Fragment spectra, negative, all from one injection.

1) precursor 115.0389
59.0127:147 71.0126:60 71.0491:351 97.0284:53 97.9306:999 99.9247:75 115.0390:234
C5H7O3-; most likely C5H8O3 as [M-H]-. No structure assigned.

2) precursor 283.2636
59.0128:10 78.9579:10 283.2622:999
Ion formula C18H35O2-; adduct and structure open.

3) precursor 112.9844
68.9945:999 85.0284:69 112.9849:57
[M-H]- of C2HF3O2, probably Trifluoroacetic acid, O=C(O)C(F)(F)F. (p = 0.82).
Peak formulas, by exact mass: m/z 112.9849 precursor; m/z 68.9945 CF3- (CO2 lost)
Ranked candidates for C2HF3O2 [M-H]-: Trifluoroacetic acid, O=C(O)C(F)(F)F: 82%; other: 18%

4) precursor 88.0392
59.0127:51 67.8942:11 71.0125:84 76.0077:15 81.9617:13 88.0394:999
C3H6NO2-; most likely C3H7NO2 as [M-H]-. No structure assigned. (p = 0.87).
Peak formulas, by exact mass: m/z 88.0394 precursor; m/z 71.0125 C3H3O2- (NH3 lost); m/z 59.0127 C2H3O2- (CH3N lost)

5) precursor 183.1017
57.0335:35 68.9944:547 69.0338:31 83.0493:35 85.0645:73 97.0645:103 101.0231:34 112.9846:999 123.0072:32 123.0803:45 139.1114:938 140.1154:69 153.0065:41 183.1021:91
Ion formula C10H15O3-; adduct and structure open. A better scan would help confirm this. Some main peaks are unassigned, so the spectrum may be mixed.

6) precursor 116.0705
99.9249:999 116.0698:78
Ion formula C5H10NO2-; adduct and structure open. Some main peaks are unassigned, so the spectrum may be mixed.

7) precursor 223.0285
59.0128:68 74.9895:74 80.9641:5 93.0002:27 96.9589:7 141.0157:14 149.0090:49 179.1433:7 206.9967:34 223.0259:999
Candidate ion formulas, none certain: C8H7N4O2S- 0.84. Top candidate: [M-H]- of C8H8N4O2S. If C8H7N4O2S-: fragments: 74.9895 C2H3OS-, 59.0128 C2H3O2-. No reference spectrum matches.

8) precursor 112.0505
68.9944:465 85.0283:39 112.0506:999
Tentative composition C4H6N3O-.

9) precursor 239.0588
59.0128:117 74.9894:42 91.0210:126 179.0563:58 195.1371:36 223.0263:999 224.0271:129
Candidate ion formulas, none certain: C9H11N4O2S- 0.69; C8H15O6S- 0.26. Top candidate: [M-H]- of C9H12N4O2S. If C9H11N4O2S-: peaks explained: 223.0263 C8H7N4O2S-, 179.0563 C7H7N4O2-, 91.0210 C3H7OS-, 74.9894 C2H3OS-, 59.0128 C2H3O2-. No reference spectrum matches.

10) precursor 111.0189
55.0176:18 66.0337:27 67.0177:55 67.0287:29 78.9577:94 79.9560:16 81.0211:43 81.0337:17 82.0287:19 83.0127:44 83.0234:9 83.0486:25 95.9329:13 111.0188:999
C4H3N2O2-; most likely C4H4N2O2 as [M-H]-. No structure assigned.

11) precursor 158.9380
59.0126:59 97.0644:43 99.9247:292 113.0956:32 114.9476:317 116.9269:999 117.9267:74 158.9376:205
Reads as inorganic or metal-containing ion. (p = 0.80).

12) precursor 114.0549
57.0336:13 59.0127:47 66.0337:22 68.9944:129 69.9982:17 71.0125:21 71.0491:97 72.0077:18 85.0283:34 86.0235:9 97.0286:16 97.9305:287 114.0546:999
C5H8NO2-; most likely C5H9NO2 as [M-H]-. No structure assigned.

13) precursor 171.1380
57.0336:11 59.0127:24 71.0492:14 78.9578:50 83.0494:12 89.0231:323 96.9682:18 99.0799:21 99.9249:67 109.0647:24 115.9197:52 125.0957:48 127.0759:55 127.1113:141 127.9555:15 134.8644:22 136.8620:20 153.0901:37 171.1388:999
Mass differences fit C2H6O to 125.0957. Small ions: 127.0759 C7H11O2-, 59.0127 C2H3O2-. No confident formula. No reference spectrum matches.

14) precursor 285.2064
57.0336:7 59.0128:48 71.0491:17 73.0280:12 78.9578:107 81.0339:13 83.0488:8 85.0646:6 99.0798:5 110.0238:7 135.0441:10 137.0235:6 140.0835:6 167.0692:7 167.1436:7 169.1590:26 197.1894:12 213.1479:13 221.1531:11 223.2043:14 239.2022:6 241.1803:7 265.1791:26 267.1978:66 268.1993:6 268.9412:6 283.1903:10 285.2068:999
Small ions: 169.1590 C11H21O-, 167.1436 C11H19O-, 73.0280 C3H5O2-, 59.0128 C2H3O2-, 57.0336 C3H5O-. No confident formula. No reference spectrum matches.

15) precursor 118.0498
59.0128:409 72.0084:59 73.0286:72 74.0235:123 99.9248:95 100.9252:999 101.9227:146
C4H8NO3-; most likely C4H9NO3 as [M-H]-. No structure assigned.

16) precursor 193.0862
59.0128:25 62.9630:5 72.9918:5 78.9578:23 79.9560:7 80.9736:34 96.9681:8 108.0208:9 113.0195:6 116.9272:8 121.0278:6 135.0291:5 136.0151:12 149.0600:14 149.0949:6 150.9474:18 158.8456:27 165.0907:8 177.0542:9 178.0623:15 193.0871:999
Mass differences fit CO to 165.0907, CO2 to 149.0949. Small ions: 72.9918 C2HO3-, 59.0128 C2H3O2-. No confident formula. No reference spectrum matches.

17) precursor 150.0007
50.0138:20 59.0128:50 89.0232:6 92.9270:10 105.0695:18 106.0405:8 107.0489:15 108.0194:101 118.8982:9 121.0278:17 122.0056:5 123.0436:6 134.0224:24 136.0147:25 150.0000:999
No confident formula. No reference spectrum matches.

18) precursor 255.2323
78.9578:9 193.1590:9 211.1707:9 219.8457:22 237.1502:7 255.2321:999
Tentative composition C16H31O2-.

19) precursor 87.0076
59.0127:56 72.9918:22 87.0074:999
C3H3O3-; most likely C3H4O3 as [M-H]-. No structure assigned. (p = 0.75).
Peak formulas, by exact mass: m/z 87.0074 precursor; m/z 72.9918 C2HO3- (CH2 lost); m/z 59.0127 C2H3O2- (CO lost)
Ranked candidates for C3H4O3 [M-H]-: Glycidic acid, O=C(O)C1CO1: 32%; 2,3-dihydroxycyclopropan-1-one, O=C1C(O)C1O: 6%; hydroxypyruvaldehyde, O=CC(=O)CO: 3%; other: 59%

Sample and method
Species named by the depositors: Rattus norvegicus
Acquired on: Thermo Q Exactive HF-X Orbitrap
Preparation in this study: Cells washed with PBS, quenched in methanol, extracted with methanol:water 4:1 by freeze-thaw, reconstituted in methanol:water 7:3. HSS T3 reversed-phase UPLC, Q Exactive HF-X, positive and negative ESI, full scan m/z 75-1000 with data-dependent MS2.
Method: negative ion mode, reversed phase HSS T3
Run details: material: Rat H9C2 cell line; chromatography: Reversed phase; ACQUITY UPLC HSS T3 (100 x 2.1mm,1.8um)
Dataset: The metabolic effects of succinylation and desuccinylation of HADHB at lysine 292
